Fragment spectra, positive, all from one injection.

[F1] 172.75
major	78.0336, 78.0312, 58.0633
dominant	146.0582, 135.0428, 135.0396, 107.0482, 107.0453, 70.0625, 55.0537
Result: No confident formula. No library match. Retention 4.7 min.

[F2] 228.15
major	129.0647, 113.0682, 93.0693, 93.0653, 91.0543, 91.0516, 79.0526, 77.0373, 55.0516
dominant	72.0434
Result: Fragments with one fitting formula: 91.0543 C7H7+. No confident formula. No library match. Retention 4.7 min.

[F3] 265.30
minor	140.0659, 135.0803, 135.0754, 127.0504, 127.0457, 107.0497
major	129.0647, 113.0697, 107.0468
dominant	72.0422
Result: No confident formula. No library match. Retention 4.7 min.

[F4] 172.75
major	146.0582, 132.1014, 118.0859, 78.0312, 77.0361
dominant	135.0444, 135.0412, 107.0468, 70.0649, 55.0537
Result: No confident formula. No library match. Retention 4.8 min.

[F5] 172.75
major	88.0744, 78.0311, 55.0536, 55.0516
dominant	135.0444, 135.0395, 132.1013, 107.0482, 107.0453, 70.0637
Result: No confident formula. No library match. Retention 4.8 min.

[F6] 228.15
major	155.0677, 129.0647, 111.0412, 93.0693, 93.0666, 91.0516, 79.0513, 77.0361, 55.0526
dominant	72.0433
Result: No confident formula. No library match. Retention 4.8 min.

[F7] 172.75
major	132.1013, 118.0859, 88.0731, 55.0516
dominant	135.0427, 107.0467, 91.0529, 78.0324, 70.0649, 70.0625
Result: No confident formula. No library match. Retention 4.8 min.

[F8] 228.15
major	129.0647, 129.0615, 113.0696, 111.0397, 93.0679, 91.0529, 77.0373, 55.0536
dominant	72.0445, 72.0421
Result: No confident formula. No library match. Retention 4.8 min.

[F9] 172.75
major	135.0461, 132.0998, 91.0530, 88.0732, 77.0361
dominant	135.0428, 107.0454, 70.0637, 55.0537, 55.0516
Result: No confident formula. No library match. Retention 4.8 min.

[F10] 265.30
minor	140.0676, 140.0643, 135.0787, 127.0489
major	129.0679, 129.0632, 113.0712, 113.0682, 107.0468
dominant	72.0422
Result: No confident formula. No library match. Retention 4.8 min.

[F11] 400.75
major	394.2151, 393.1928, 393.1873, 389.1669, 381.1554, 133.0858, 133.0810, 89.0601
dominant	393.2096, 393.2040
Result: Fragments with one fitting formula: 133.0858 C6H13O3+, 89.0601 C4H9O2+. No confident formula. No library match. Retention 4.8 min.

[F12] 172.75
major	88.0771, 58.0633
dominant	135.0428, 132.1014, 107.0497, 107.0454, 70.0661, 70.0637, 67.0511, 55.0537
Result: No confident formula. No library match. Retention 4.8 min.

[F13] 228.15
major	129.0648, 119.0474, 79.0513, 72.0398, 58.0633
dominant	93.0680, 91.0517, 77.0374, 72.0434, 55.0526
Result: No confident formula. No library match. Retention 4.8 min.

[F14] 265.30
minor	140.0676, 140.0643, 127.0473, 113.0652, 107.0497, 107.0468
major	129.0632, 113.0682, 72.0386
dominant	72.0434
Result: No confident formula. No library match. Retention 4.8 min.

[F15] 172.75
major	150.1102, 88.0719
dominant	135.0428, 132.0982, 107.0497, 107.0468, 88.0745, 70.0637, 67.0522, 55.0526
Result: No confident formula. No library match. Retention 4.8 min.

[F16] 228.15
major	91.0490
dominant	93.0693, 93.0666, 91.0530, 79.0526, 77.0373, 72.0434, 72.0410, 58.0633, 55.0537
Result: No confident formula. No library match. Retention 4.8 min.

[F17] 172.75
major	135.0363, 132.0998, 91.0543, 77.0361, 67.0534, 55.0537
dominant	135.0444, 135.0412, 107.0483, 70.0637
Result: No confident formula. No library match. Retention 4.8 min.

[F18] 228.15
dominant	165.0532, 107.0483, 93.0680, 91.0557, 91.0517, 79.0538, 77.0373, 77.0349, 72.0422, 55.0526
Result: Fragments with one fitting formula: 79.0538 C6H7+. No confident formula. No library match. Retention 4.8 min.

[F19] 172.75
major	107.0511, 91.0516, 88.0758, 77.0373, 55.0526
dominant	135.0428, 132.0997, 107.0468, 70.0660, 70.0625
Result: No confident formula. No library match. Retention 4.8 min.

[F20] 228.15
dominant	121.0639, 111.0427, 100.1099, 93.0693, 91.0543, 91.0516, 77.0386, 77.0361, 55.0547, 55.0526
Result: Fragments with one fitting formula: 91.0543 C7H7+, 77.0386 C6H5+, 55.0547 C4H7+. No confident formula. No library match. Retention 4.8 min.

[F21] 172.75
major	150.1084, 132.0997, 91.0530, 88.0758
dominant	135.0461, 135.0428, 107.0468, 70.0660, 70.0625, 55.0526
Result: No confident formula. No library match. Retention 4.8 min.

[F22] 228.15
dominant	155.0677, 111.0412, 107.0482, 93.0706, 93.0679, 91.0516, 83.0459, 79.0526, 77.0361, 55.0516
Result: No confident formula. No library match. Retention 4.8 min.

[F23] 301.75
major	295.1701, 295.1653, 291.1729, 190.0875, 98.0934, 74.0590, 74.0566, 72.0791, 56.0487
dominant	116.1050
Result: No confident formula. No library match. Retention 4.9 min.

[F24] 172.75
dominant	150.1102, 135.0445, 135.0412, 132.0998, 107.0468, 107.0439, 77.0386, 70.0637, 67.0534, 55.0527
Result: No confident formula. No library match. Retention 4.9 min.

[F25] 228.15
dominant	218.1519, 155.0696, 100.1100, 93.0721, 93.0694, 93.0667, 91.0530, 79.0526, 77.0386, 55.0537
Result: Fragments with one fitting formula: 77.0386 C6H5+. No confident formula. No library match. Retention 4.9 min.

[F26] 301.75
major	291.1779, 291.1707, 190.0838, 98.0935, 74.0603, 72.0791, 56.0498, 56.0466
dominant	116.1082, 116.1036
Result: Fragments with one fitting formula: 74.0603 C3H8NO+, 56.0498 C3H6N+. No confident formula. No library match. Retention 4.9 min.

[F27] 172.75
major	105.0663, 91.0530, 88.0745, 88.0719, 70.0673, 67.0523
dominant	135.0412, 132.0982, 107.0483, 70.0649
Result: No confident formula. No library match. Retention 4.9 min.

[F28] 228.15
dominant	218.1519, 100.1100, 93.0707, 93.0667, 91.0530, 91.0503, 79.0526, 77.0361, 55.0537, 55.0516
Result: No confident formula. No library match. Retention 4.9 min.

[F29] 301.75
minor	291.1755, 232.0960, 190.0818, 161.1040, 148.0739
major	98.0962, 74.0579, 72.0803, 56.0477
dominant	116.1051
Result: Fragments with one fitting formula: 98.0962 C6H12N+. No confident formula. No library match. Retention 4.9 min.

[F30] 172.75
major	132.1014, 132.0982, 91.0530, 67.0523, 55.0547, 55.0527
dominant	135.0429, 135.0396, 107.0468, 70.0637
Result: No confident formula. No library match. Retention 4.9 min.

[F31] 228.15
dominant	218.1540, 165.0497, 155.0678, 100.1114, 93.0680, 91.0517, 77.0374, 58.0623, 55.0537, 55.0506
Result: No confident formula. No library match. Retention 4.9 min.

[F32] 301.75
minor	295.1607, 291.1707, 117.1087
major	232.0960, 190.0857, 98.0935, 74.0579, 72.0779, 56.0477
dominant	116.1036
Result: No confident formula. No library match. Retention 4.9 min.

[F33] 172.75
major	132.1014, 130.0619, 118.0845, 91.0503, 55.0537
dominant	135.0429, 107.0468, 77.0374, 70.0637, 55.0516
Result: No confident formula. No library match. Retention 4.9 min.

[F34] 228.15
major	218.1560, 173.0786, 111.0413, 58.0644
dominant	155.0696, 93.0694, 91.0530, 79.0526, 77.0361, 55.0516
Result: No confident formula. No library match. Retention 4.9 min.

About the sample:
Source given for the study: Water
Sample: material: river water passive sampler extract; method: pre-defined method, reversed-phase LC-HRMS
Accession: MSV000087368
